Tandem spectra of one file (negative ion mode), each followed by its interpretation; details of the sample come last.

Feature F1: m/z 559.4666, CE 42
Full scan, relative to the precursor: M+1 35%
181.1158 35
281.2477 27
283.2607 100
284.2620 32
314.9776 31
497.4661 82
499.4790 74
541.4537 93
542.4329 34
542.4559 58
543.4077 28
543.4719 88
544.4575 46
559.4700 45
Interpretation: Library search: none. Ranked ion formulas (unconfirmed): C31H63N2O6- (score 0.40, explains 52%). Losses from the precursor: H2O to 541.4537. RT 10.9 min.

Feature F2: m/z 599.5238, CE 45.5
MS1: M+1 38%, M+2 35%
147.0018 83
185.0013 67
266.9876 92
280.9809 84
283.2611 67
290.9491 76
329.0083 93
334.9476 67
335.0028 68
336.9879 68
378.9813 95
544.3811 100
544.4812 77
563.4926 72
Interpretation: Tentative composition C36H71O6-. A better scan would help confirm this. Much of the strong signal is not assigned to this ion. RT 10.9 min.

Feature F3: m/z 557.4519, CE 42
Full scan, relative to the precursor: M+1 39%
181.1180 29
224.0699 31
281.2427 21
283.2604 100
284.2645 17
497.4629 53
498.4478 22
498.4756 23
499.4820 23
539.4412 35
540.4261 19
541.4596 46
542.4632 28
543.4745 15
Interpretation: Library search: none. Formula: undetermined. Losses from the precursor: NH3 to 540.4261, H2O to 539.4412. RT 11.0 min.

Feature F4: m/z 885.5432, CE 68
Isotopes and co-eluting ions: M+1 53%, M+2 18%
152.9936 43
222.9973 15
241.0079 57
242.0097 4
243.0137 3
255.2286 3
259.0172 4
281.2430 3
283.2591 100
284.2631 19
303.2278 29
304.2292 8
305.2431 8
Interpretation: Ion formula C47H82O13P-; adduct and structure open. RT 11.1 min.

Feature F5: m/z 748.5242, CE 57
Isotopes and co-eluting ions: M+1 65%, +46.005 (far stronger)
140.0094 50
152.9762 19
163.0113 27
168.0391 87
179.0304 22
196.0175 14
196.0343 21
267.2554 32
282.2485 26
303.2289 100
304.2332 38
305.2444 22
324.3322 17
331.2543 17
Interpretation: Ion formula C43H75NO7P-; adduct and structure open. This ion alone may not settle the call. RT 11.1 min.

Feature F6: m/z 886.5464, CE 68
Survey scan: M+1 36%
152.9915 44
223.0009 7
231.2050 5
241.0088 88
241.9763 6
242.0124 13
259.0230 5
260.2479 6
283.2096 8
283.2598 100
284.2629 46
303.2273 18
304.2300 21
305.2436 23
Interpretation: Ion formula C47H82O13P-; adduct and structure open. The selected precursor is its M+1 isotope peak. RT 11.2 min.

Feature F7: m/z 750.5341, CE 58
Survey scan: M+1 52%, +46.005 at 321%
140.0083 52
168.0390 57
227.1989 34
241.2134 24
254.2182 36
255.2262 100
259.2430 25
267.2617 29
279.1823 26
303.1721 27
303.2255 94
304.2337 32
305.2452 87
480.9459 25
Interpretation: Tentative composition C43H77NO7P-. A better scan would help confirm this. RT 11.2 min.

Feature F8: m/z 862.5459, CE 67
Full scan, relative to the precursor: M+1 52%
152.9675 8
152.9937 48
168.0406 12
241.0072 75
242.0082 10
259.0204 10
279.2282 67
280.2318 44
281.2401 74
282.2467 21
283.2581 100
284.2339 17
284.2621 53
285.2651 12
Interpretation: Tentative composition C45H82O13P-. The selected precursor is its M+1 isotope peak. RT 11.3 min.

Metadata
Species: Homo sapiens
Instrument: Agilent 6550 QTOF
Preparation in this study: Chloroform-methanol (2:1) extraction split into aqueous and organic fractions, reconstituted in methanol-water with reserpine internal standard; HILIC and RPLC on Agilent 6550 Q-TOF, positive and negative ionization.
Study design: Case-control metabolomics of follicular fluid from women undergoing IVF, comparing women with unexplained infertility to controls whose male partners had abnormal semen parameters. Samples were analysed by HILIC and reversed-phase LC-MS/MS in positive and negative modes.
Run details: material: follicular fluid; method: RPLC negative mode; fertility status: Control; sample source: Follicular fluid
Dataset: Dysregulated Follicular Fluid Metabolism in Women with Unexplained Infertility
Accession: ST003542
